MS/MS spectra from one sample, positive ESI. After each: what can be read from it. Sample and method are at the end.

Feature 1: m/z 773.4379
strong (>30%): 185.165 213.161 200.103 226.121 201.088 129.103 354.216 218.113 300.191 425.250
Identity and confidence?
No confident match or formula. Observed at 4.1 min.

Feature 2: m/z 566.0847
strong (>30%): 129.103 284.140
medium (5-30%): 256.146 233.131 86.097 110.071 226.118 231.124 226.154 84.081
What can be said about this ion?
Fragments with one fitting formula: 110.071 C5H8N3+, 86.097 C5H12N+, 84.081 C5H10N+. Commonly read as 110.071 (histidine immonium), 86.097 (leucine or isoleucine immonium), 84.081 (lysine or pipecolate immonium), though other structures fit. Observed at 4.1 min.

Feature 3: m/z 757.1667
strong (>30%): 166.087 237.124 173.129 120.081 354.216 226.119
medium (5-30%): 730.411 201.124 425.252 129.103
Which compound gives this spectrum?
Candidate ion formulas, none certain: C22H38N4O23P+ (76% of fragment height). Observed at 4.1 min.

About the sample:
Source given for the study: food metagenome
MS platform: maXis
Sample metadata: method: C18 reverse phase, positive ESI, maXis Impact HD; extract: ethanol-water (19:1); food source: complex; material: squaqquerello cheese
Dataset: GFOP - Food - Italy - Italy plate2
